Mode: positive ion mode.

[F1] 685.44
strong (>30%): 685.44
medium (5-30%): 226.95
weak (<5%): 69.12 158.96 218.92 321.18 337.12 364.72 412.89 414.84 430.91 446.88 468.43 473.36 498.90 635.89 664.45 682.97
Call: Ion formula C42H63NaO4P+; adduct and structure open. Another ion of the same compound would help confirm this. Eluted at 11.1 min.

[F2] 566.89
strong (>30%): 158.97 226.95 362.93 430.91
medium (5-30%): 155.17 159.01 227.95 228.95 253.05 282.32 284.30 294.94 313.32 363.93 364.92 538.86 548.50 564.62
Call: Reads as inorganic or metal-containing ion. This scan alone may not settle the call. Eluted at 8.4 min.

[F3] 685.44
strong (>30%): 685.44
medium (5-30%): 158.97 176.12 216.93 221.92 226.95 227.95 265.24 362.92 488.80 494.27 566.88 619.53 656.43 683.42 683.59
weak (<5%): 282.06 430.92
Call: Ion formula C42H63NaO4P+; adduct and structure open. Another ion of the same compound would help confirm this. Eluted at 12.1 min.

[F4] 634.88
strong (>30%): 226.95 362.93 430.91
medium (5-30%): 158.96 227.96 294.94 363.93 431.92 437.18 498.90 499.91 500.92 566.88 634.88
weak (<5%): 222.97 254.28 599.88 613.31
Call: Reads as inorganic or metal-containing ion. This scan alone may not settle the call. Eluted at 12.5 min.

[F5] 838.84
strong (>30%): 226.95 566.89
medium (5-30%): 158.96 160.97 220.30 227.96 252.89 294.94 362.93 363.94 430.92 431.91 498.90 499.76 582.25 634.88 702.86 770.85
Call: Probably not a sample metabolite as such: salt cluster ion, C12H8O20F6Na11+. This scan alone may not settle the call. Eluted at 7.9 min.

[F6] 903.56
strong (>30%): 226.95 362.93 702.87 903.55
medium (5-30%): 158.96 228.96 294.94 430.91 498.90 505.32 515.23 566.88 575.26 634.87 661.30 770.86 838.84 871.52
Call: Tentative composition C55H75N4O7+. This scan alone may not settle the call. Eluted at 11.1 min.

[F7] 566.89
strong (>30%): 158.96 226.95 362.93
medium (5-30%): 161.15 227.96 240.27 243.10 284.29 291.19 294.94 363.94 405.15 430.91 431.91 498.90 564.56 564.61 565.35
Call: Reads as inorganic or metal-containing ion. This scan alone may not settle the call. Eluted at 11.1 min.

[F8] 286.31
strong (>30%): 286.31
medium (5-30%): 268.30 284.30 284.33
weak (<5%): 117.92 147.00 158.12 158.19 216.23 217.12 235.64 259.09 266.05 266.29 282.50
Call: Tentative composition C18H40NO+. This scan alone may not settle the call. Eluted at 7.6 min.

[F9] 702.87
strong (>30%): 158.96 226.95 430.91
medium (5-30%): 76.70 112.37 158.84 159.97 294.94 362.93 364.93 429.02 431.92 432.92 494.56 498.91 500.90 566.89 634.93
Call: Probably not a sample metabolite as such: salt cluster ion, C10H6O16F6Na9+. This scan alone may not settle the call. Eluted at 9.1 min.

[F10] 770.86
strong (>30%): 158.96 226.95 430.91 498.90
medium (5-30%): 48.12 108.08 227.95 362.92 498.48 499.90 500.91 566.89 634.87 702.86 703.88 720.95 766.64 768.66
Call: Probably not a sample metabolite as such: salt cluster ion, C11H7O18F6Na10+. This scan alone may not settle the call. Eluted at 10.8 min.

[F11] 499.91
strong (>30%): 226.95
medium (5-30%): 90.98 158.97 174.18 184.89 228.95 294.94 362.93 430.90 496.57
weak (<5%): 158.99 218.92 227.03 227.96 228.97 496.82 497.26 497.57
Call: Reads as inorganic or metal-containing ion. This scan alone may not settle the call. Eluted at 11.3 min.

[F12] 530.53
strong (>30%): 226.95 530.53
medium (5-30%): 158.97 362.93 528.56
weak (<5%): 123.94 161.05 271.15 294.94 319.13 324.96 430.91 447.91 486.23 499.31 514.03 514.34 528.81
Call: Tentative composition C34H69NNaO+. Another ion of the same compound would help confirm this. Eluted at 11.4 min.

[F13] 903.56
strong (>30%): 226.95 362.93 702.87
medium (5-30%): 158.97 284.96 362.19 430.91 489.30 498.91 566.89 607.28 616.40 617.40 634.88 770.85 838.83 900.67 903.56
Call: Tentative composition C55H75N4O7+. This scan alone may not settle the call. Eluted at 11.4 min.

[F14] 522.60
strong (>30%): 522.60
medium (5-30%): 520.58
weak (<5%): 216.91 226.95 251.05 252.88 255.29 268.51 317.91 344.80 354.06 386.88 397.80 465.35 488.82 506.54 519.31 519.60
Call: Tentative composition C36H76N+. This scan alone may not settle the call. Eluted at 11.4 min.

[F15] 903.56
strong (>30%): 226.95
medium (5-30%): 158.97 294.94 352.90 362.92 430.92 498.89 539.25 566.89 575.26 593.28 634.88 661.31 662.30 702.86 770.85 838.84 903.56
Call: Tentative composition C55H75N4O7+. This scan alone may not settle the call. Eluted at 11.1 min.

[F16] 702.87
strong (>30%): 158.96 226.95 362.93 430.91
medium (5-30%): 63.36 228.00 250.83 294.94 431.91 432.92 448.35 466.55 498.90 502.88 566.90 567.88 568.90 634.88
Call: Probably not a sample metabolite as such: salt cluster ion, C10H6O16F6Na9+. This scan alone may not settle the call. Eluted at 11.1 min.

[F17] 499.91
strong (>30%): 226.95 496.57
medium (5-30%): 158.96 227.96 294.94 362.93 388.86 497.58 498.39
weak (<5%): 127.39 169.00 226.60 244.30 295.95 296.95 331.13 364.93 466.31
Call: Reads as inorganic or metal-containing ion. This scan alone may not settle the call. Eluted at 10.3 min.

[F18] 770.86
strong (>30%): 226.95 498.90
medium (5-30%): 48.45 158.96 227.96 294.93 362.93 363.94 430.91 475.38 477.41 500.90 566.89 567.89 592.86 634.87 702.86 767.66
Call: Probably not a sample metabolite as such: salt cluster ion, C11H7O18F6Na10+. This scan alone may not settle the call. Eluted at 9.2 min.

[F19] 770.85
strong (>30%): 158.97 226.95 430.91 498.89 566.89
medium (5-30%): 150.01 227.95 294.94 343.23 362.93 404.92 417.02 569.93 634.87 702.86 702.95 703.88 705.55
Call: Probably not a sample metabolite as such: salt cluster ion, C11H7O18F6Na10+. This scan alone may not settle the call. Eluted at 8.1 min.

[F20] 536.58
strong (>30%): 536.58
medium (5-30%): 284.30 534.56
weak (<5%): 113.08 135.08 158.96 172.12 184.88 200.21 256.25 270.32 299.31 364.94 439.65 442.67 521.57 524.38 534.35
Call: Tentative composition C36H74NO+. This spectrum alone may not be enough to confirm it. Eluted at 9.2 min.

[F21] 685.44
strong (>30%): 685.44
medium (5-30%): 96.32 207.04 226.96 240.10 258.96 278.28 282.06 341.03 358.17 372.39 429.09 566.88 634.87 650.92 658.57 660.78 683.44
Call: Ion formula C42H63NaO4P+; adduct and structure open. Another ion of the same compound would help confirm this. Eluted at 11.6 min.

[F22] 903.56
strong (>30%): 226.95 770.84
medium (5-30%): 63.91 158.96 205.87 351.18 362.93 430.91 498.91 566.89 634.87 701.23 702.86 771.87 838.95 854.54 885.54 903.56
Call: Tentative composition C55H75N4O7+. This scan alone may not settle the call. Eluted at 10.4 min.

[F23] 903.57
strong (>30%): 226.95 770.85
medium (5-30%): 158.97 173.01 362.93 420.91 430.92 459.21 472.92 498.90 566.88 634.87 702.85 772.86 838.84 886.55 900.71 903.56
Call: Tentative composition C55H75N4O7+. This scan alone may not settle the call. Eluted at 10.4 min.

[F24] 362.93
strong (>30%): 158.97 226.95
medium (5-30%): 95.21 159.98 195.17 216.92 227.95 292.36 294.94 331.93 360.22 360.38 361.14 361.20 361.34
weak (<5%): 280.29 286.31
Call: Reads as inorganic or metal-containing ion. This scan alone may not settle the call. Eluted at 8.0 min.

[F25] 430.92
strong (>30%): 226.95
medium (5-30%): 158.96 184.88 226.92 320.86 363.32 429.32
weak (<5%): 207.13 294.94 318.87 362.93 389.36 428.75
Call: Reads as inorganic or metal-containing ion. This scan alone may not settle the call. Eluted at 7.4 min.

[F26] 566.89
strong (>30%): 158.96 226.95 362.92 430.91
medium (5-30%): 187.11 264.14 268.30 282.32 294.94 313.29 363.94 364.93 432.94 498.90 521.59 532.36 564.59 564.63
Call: Reads as inorganic or metal-containing ion. This scan alone may not settle the call. Eluted at 9.0 min.

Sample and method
Organism or sample type: Cyanobacteria
Instrument: maXis
Preparation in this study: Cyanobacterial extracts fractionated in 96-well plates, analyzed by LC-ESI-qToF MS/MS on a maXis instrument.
Method: LC-ESI-qToF MS/MS, maXis
Title: Cyanobacteria
Repository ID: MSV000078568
